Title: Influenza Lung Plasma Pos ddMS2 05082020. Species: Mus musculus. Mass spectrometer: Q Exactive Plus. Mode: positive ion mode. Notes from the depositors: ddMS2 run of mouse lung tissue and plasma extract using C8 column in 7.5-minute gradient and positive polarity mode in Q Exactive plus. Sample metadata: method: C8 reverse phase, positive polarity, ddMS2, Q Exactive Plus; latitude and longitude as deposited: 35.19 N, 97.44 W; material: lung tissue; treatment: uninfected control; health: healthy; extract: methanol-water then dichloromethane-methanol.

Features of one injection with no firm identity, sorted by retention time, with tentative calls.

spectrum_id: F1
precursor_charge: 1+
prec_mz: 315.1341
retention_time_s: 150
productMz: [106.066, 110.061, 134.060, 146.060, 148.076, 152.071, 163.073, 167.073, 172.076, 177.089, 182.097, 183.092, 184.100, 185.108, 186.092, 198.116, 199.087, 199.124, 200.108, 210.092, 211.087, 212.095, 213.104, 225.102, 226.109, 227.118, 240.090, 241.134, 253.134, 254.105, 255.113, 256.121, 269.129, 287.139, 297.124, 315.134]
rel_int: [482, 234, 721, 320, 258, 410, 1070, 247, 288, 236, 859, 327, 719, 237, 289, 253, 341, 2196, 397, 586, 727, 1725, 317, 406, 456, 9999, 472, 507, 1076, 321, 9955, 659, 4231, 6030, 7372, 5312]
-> [M+H]+ of C17H18N2O4; a weak lead is C=CC1=C(C)C(=O)NC1=Cc1[nH]c(C=O)c(CCC(=O)O)c1C or something close to it. Class: Tetrapyrroles and derivatives. Estimated probability 0.52.
Peaks: 106.066 = C7H8N+ | 134.060 = C8H8NO+ | 152.071 = C8H10NO2+ | 163.073 = C5H11N2O4+ | 182.097 = C13H12N+ | 199.124 = C13H15N2+ | 210.092 = C14H12NO+ | 211.087 = C13H11N2O+ | 212.095 = C13H12N2O+• | 226.109 = C11H16NO4+ loss of C6H3N | 227.118 = C14H15N2O+ loss of C3H4O3 | 241.134 = C15H17N2O+ loss of C2H2O3 | 253.134 = C16H17N2O+ loss of CH2O3 | 255.113 = C15H15N2O2+ loss of C2H4O2 | 269.129 = C16H17N2O2+ loss of CH2O2 | 287.139 = C16H19N2O3+ loss of CO | 297.124 = C17H17N2O3+ loss of H2O | 315.134 = C17H19N2O4+ precursor
Chance of each structure for C17H18N2O4 [M+H]+: 0.41 C=CC1=C(C)C(=O)NC1=Cc1[nH]c(C=O)c(CCC(=O)O)c1C | 0.23 C=CC1=C(C)C(=Cc2[nH]c(C=O)c(CCC(=O)O)c2C)NC1=O | 0.36 other

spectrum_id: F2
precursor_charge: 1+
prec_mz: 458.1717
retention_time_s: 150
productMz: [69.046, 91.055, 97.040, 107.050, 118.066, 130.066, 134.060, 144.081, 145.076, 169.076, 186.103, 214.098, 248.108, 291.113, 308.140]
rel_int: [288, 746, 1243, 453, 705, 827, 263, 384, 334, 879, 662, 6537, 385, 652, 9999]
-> Best ion formula, uncertain: C26H24N3O5+. Estimated probability 0.64.
Peaks: 91.055 = C7H7+ | 97.040 = C4H5N2O+ | 107.050 = C7H7O+ | 118.066 = C8H8N+ | 130.066 = C9H8N+ | 169.076 = C11H9N2+ | 186.103 = C11H12N3+ | 214.098 = C12H12N3O+ | 291.113 = C18H15N2O2+ | 308.140 = C18H18N3O2+

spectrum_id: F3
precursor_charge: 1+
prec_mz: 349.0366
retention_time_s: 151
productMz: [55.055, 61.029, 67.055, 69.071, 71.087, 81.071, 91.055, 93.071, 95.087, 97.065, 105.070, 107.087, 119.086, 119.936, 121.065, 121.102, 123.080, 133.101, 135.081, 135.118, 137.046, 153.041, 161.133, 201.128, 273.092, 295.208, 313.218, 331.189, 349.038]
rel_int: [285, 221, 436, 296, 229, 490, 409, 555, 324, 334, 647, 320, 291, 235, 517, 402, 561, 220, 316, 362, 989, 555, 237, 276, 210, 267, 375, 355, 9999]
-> Small ions: 135.118 C10H15+, 135.081 C9H11O+, 133.101 C10H13+, 121.102 C9H13+, 119.086 C9H11+, 107.087 C8H11+, 105.070 C8H9+, 97.065 C6H9O+, 95.087 C7H11+, 93.071 C7H9+, 91.055 C7H7+, 81.071 C6H9+, 71.087 C5H11+, 69.071 C5H9+, 67.055 C5H7+, 61.029 C2H5O2+, 55.055 C4H7+. Commonly read as 91.055 (benzyl or tropylium), though other structures fit. Ranked ion formulas (unconfirmed): C10H14N4O6PS+, score 0.15.

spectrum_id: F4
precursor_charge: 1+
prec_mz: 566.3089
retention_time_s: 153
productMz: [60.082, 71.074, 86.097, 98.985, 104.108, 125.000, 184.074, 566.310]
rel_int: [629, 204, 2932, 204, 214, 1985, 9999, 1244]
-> Best ion formula, uncertain: C24H50NNaO10P+. Another ion of the same compound would help confirm this. Estimated probability 0.67.
Peaks: 60.082 = C3H10N+ | 86.097 = C5H12N+ | 566.310 = C24H50NNaO10P+ precursor

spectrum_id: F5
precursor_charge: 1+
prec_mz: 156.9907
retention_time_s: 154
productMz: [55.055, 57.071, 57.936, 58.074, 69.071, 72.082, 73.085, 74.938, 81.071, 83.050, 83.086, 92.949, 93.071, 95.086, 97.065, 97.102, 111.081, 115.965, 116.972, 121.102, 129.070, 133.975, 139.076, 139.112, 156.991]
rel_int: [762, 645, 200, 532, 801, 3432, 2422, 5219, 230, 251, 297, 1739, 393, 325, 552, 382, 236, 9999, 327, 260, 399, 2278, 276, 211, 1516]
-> Reads as inorganic or metal-containing ion. Estimated probability 0.80.

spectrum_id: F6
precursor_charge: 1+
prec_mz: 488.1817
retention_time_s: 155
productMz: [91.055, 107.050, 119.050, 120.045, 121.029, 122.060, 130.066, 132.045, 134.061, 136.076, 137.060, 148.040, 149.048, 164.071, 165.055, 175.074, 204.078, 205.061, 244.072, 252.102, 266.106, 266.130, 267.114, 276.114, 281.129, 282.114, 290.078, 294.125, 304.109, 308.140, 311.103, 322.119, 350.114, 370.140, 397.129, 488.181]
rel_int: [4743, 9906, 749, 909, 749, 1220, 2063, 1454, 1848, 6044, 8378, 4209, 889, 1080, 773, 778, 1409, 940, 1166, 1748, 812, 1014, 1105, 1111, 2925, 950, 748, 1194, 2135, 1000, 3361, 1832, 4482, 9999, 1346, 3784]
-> Likely formula C27H25N3O6 ([M+H]+, ion C27H26N3O6+). This scan alone may not settle the call. Estimated probability 0.91.
Peaks: 91.055 = C7H7+ | 107.050 = C7H7O+ | 119.050 = C8H7O+ | 120.045 = C7H6NO+ | 121.029 = C7H5O2+ | 122.060 = C7H8NO+ | 130.066 = C9H8N+ | 132.045 = C8H6NO+ | 134.061 = C8H8NO+ | 136.076 = C8H10NO+ | 137.060 = C8H9O2+ | 148.040 = C8H6NO2+ | 164.071 = C9H10NO2+ | 165.055 = C9H9O3+ | 204.078 = C10H10N3O2+ | 205.061 = C10H9N2O3+ | 244.072 = C12H10N3O3+ | 252.102 = C16H14NO2+ | 266.130 = C16H16N3O+ | 267.114 = C16H15N2O2+ | 276.114 = C17H14N3O+ | 281.129 = C17H17N2O2+ | 282.114 = C17H16NO3+ | 290.078 = C13H12N3O5+ | 294.125 = C17H16N3O2+ | 304.109 = C18H14N3O2+ | 308.140 = C18H18N3O2+ | 311.103 = C17H15N2O4+ | 322.119 = C18H16N3O3+ | 350.114 = C19H16N3O4+ | 370.140 = C19H20N3O5+ | 397.129 = C20H19N3O6+• | 488.181 = C27H26N3O6+ precursor

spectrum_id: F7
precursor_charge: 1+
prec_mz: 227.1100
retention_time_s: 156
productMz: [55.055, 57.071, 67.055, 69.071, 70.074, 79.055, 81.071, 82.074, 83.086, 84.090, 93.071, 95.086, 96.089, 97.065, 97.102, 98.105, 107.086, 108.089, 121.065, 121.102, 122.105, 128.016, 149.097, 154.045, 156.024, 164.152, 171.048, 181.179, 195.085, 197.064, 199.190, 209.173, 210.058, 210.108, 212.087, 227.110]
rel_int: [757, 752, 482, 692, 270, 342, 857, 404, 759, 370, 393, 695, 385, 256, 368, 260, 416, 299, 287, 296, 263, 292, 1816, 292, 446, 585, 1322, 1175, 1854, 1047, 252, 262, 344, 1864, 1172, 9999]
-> Likely formula C12H18O2S ([M+H]+, ion C12H19O2S+). Estimated probability 0.75.
Peaks: 55.055 = C4H7+ | 57.071 = C4H9+ | 67.055 = C5H7+ | 69.071 = C5H9+ | 79.055 = C6H7+ | 81.071 = C6H9+ | 83.086 = C6H11+ | 93.071 = C7H9+ | 95.086 = C7H11+ | 97.065 = C6H9O+ | 97.102 = C7H13+ | 107.086 = C8H11+ | 121.065 = C8H9O+ | 121.102 = C9H13+ | 149.097 = C10H13O+ loss of C2H6OS | 154.045 = C8H10OS+• | 156.024 = C7H8O2S+• | 171.048 = C8H11O2S+ loss of C4H8 | 195.085 = C11H15OS+ loss of CH4O | 197.064 = C10H13O2S+ loss of C2H6 | 210.108 = C12H18OS+• | 212.087 = C11H16O2S+• | 227.110 = C12H19O2S+ precursor

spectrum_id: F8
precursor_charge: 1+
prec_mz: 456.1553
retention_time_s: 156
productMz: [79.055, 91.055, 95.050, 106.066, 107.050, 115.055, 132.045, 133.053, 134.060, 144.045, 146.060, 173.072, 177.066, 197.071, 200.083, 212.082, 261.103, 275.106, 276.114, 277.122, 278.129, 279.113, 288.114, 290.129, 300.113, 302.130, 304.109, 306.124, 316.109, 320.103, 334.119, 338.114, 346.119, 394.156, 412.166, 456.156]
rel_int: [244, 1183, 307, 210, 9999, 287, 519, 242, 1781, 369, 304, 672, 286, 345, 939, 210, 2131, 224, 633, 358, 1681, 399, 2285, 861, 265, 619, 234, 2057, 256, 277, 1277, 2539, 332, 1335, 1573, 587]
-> Likely formula C26H21N3O5 ([M+H]+, ion C26H22N3O5+). Estimated probability 0.89.
Peaks: 91.055 = C7H7+ | 107.050 = C7H7O+ | 132.045 = C8H6NO+ | 134.060 = C8H8NO+ | 173.072 = C10H9N2O+ | 200.083 = C11H10N3O+ | 261.103 = C17H13N2O+ | 276.114 = C17H14N3O+ | 278.129 = C17H16N3O+ | 288.114 = C18H14N3O+ | 290.129 = C18H16N3O+ | 302.130 = C19H16N3O+ | 306.124 = C18H16N3O2+ | 334.119 = C19H16N3O3+ | 338.114 = C18H16N3O4+ | 394.156 = C25H20N3O2+ loss of CH2O3 | 412.166 = C25H22N3O3+ loss of CO2 | 456.156 = C26H22N3O5+ precursor
Chance of each structure for C26H21N3O5 [M+H]+: 0.27 c2-hydroperoxy-coelenterazine, O=C1N2C=C(c3ccc(O)cc3)N=C(Cc3ccccc3)C2=NC1(Cc1ccc(O)cc1)OO | 0.25 coelenterazine dioxetanone, O=C1OOC1(Cc1ccc(O)cc1)Nc1ncc(-c2ccc(O)cc2)nc1Cc1ccccc1 | 0.48 other

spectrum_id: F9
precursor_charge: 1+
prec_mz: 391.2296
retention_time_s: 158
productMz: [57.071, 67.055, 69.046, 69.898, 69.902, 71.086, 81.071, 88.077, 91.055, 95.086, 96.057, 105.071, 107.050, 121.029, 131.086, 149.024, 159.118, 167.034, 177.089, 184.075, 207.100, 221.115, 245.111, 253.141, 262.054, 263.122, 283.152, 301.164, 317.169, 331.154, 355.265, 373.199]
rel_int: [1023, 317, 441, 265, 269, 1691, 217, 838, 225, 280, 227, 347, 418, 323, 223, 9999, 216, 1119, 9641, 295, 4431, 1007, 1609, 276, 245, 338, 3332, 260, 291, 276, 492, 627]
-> Likely Hexa(methoxymethyl)melamine, COCN(COC)c1nc(N(COC)COC)nc(N(COC)COC)n1 (C15H30N6O6, [M+H]+). Class: Organonitrogen compounds. Estimated probability 0.75.
Peaks: 57.071 = C4H9+ | 69.046 = C3H5N2+ | 71.086 = C5H11+ | 88.077 = C4H10NO+ | 107.050 = C7H7O+ | 149.024 = C8H5O3+ | 167.034 = C8H7O4+ | 221.115 = C8H17N2O5+
Chance of each structure for C15H30N6O6 [M+H]+: 0.75 Hexa(methoxymethyl)melamine, COCN(COC)c1nc(N(COC)COC)nc(N(COC)COC)n1 | 0.25 other

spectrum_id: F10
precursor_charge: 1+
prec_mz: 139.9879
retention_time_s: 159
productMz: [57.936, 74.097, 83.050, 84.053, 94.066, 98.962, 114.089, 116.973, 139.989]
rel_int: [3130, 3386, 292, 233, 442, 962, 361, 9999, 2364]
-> Reads as inorganic or metal-containing ion. This scan alone may not settle the call. Estimated probability 0.78.

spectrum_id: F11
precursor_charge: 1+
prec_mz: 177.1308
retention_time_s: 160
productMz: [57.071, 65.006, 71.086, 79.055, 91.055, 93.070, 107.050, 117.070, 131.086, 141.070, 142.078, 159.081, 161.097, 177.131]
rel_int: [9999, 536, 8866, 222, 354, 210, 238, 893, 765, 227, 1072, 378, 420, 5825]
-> Likely formula C9H20OS ([M+H]+, ion C9H21OS+). Estimated probability 0.90.
Peaks: 57.071 = C4H9+ | 65.006 = CH5OS+ | 71.086 = C5H11+ | 177.131 = C9H21OS+ precursor

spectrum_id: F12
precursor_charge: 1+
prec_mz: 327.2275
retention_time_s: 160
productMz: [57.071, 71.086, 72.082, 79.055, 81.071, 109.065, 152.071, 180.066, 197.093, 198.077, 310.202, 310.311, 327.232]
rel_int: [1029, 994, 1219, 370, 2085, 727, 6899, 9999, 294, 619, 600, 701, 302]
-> Likely formula C17H27NO4 ([M+NH4]+, ion C17H31N2O4+). Estimated probability 0.85.
Peaks: 57.071 = C4H9+ | 71.086 = C5H11+ | 72.082 = C4H10N+ | 81.071 = C6H9+ | 109.065 = C7H9O+ | 152.071 = C8H10NO2+ | 198.077 = C9H12NO4+ | 327.232 = C17H31N2O4+ precursor

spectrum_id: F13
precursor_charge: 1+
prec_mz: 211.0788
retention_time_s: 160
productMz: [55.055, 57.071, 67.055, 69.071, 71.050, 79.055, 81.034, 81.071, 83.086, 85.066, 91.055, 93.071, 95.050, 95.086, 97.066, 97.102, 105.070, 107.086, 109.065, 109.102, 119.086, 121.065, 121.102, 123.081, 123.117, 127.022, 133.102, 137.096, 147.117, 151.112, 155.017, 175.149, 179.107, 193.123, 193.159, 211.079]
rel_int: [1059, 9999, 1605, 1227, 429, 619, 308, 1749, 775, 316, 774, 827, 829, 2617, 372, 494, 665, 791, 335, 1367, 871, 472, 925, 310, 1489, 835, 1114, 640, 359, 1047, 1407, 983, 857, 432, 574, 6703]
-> Best ion formula, uncertain: C11H15O2S+. Estimated probability 0.51.
Peaks: 55.055 = C4H7+ | 57.071 = C4H9+ | 67.055 = C5H7+ | 69.071 = C5H9+ | 71.050 = C4H7O+ | 79.055 = C6H7+ | 81.071 = C6H9+ | 83.086 = C6H11+ | 91.055 = C7H7+ | 93.071 = C7H9+ | 95.050 = C6H7O+ | 95.086 = C7H11+ | 97.102 = C7H13+ | 105.070 = C8H9+ | 107.086 = C8H11+ | 109.102 = C8H13+ | 119.086 = C9H11+ loss of C2H4O2S | 121.065 = C8H9O+ loss of C3H6OS | 121.102 = C9H13+ loss of C2H2O2S | 123.117 = C9H15+ loss of C2O2S | 127.022 = C6H7OS+ loss of C5H8O | 133.102 = C10H13+ loss of CH2O2S | 137.096 = C9H13O+ loss of C2H2OS | 151.112 = C10H15O+ loss of COS | 155.017 = C7H7O2S+ loss of C4H8 | 179.107 = C11H15O2+ loss of S | 211.079 = C11H15O2S+ precursor

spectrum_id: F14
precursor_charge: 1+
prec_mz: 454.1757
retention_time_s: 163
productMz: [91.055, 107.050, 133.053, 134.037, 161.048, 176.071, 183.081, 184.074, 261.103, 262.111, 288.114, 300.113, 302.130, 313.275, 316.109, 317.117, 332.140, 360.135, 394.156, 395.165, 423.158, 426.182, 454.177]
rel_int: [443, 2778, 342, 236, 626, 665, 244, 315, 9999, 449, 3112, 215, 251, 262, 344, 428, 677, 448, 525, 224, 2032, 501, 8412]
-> Best ion formula, uncertain: C27H24N3O4+. Estimated probability 0.65.
Peaks: 91.055 = C7H7+ | 107.050 = C7H7O+ | 176.071 = C10H10NO2+ | 261.103 = C17H13N2O+ | 288.114 = C18H14N3O+ | 332.140 = C20H18N3O2+ | 360.135 = C21H18N3O3+ loss of C6H6O | 394.156 = C25H20N3O2+ loss of C2H4O2 | 423.158 = C26H21N3O3+• | 426.182 = C26H24N3O3+ loss of CO | 454.177 = C27H24N3O4+ precursor
Chance of each structure for C27H23N3O4 [M+H]+: 0.15 COC1(Cc2ccc(O)cc2)N=C2C(Cc3ccccc3)=NC(c3ccc(O)cc3)=CN2C1=O (in silico) | 0.85 other

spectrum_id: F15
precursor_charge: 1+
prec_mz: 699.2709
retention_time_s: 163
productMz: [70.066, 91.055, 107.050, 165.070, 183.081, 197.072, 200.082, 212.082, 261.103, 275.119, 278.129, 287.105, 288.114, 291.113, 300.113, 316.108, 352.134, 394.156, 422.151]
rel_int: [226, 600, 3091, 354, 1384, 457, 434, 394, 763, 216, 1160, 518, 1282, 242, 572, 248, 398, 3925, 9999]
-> Small ions: 107.050 C7H7O+, 91.055 C7H7+.

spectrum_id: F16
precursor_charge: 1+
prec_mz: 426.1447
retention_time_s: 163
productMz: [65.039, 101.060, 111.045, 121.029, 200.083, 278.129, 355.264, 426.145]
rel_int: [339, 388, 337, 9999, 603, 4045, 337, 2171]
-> Likely formula C25H19N3O4 ([M+H]+, ion C25H20N3O4+). Estimated probability 0.75.
Peaks: 121.029 = C7H5O2+ | 200.083 = C11H10N3O+ | 278.129 = C17H16N3O+ | 426.145 = C25H20N3O4+ precursor
Chance of each structure for C25H19N3O4 [M+H]+: 0.20 O=C(Nc1ncc(-c2ccc(O)cc2)nc1Cc1ccccc1)C(=O)c1ccc(O)cc1 (in silico) | 0.80 other
